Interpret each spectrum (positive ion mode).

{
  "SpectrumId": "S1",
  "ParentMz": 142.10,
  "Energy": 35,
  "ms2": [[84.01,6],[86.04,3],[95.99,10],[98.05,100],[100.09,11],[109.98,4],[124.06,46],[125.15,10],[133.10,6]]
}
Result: Best ion formula, uncertain: C6H12N3O+. This scan alone may not settle the call. Estimated probability 0.84. Elutes at 807 s.

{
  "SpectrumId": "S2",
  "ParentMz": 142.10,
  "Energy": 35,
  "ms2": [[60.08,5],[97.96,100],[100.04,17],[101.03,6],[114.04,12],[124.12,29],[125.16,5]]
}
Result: Best ion formula, uncertain: C6H12N3O+. This scan alone may not settle the call. Elutes at 809 s.

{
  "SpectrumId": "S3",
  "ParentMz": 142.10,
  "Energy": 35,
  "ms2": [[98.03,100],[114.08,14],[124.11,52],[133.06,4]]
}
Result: Best ion formula, uncertain: C6H12N3O+. This scan alone may not settle the call. Elutes at 811 s.

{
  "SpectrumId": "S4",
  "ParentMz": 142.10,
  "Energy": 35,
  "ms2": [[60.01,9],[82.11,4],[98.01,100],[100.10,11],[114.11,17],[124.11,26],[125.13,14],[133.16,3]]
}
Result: Best ion formula, uncertain: C6H12N3O+. This scan alone may not settle the call. Elutes at 813 s.

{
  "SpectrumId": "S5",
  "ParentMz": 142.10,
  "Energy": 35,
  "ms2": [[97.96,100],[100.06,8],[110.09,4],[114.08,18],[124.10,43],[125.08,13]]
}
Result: Best ion formula, uncertain: C6H12N3O+. This scan alone may not settle the call. Elutes at 815 s.

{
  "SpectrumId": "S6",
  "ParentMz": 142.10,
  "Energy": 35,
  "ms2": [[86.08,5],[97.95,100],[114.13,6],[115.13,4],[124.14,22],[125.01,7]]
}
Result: Best ion formula, uncertain: C6H12N3O+. This scan alone may not settle the call. Elutes at 817 s.

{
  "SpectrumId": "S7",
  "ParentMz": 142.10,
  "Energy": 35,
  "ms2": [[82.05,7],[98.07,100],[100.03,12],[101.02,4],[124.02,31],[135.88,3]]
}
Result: Composition C6H12N3O+; not identified further. This scan alone may not settle the call. Elutes at 820 s.

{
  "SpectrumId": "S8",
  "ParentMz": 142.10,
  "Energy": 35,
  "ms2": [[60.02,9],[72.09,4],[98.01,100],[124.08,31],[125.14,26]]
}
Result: Best ion formula, uncertain: C6H12N3O+. This scan alone may not settle the call. Elutes at 822 s.

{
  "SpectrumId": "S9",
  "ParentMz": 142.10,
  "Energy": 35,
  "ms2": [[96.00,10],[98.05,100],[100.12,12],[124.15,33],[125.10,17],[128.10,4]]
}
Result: Composition C6H12N3O+; not identified further. This scan alone may not settle the call. Elutes at 823 s.

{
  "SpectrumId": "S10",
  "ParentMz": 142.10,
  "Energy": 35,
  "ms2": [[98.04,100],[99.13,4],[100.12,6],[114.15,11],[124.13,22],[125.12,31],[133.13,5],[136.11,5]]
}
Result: Likely formula C6H11N3O ([M+H]+, ion C6H12N3O+). This scan alone may not settle the call. Estimated probability 0.86. Elutes at 825 s.
Structure candidates for C6H11N3O [M+H]+, most likely first: Histidinol, NC(CO)Cc1c[nH]cn1 9% | 2-(5-amino-3-methylpyrazol-1-yl)ethanol, Cc1cc(N)n(CCO)n1 3% | other 88%

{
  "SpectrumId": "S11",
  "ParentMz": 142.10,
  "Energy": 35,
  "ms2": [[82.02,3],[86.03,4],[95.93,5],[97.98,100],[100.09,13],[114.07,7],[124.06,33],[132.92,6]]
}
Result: Composition C6H12N3O+; not identified further. This scan alone may not settle the call. Elutes at 827 s.

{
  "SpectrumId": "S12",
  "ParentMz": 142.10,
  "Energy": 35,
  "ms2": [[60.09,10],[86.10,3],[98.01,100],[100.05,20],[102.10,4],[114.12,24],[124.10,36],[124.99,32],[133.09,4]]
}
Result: Composition C6H12N3O+; not identified further. This scan alone may not settle the call. Elutes at 829 s.

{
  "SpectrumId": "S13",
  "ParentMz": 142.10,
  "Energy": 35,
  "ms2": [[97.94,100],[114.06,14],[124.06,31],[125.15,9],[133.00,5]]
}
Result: Composition C6H12N3O+; not identified further. This scan alone may not settle the call. Elutes at 831 s.

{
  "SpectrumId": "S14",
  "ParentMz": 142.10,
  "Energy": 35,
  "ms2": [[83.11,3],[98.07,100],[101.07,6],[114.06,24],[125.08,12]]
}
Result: Best ion formula, uncertain: C6H12N3O+. Estimated probability 0.55. Elutes at 832 s.

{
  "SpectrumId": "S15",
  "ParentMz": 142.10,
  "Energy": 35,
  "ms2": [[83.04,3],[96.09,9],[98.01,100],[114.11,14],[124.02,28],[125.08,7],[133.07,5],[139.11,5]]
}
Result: Best ion formula, uncertain: C6H12N3O+. This scan alone may not settle the call. Elutes at 835 s.

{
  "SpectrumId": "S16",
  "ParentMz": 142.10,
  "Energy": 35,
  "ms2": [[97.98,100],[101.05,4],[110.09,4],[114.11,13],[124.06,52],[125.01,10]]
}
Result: Best ion formula, uncertain: C6H12N3O+. This scan alone may not settle the call. Elutes at 837 s.

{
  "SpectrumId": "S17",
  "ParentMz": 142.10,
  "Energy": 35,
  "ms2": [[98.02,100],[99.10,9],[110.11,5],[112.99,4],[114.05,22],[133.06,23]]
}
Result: Best ion formula, uncertain: C6H12N3O+. This scan alone may not settle the call. Elutes at 839 s.

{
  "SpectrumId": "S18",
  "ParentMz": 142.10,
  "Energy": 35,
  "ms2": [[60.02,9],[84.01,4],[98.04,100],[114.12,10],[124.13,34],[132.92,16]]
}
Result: Best ion formula, uncertain: C6H12N3O+. This scan alone may not settle the call. Estimated probability 0.70. Elutes at 840 s.
Structure candidates for C6H11N3O [M+H]+, most likely first: Histidinol, NC(CO)Cc1c[nH]cn1 13% | other 87%

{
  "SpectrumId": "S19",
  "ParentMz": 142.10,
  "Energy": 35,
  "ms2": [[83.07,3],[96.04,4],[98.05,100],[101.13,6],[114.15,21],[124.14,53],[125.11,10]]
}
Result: Best ion formula, uncertain: C6H12N3O+. This scan alone may not settle the call. Estimated probability 0.90. Elutes at 844 s.
Structure candidates for C6H11N3O [M+H]+, most likely first: Histidinol, NC(CO)Cc1c[nH]cn1 16% | other 84%

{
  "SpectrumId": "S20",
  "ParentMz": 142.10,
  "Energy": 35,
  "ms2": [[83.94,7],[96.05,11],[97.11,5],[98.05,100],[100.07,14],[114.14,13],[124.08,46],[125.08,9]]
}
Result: Best ion formula, uncertain: C6H12N3O+. This scan alone may not settle the call. Elutes at 846 s.

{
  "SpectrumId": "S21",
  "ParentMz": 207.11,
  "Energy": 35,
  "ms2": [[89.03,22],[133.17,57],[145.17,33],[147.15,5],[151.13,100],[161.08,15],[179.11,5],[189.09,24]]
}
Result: Best ion formula, uncertain: C11H15N2O2+. Another ion of the same compound would help confirm this. The spectrum may be mixed. Elutes at 846 s.

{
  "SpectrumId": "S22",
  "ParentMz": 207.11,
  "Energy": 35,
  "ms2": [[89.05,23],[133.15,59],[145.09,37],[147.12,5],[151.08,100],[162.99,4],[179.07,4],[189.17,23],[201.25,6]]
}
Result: Best ion formula, uncertain: C11H15N2O2+. Another ion of the same compound would help confirm this. Elutes at 848 s.

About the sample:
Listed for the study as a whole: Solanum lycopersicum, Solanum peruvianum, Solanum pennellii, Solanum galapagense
Acquired on: LTQ-FT (Thermo Fisher Scientific)
Sample metadata: tissue: fruit; cultivar: LA1777; organism: Solanum habrochaites
Study: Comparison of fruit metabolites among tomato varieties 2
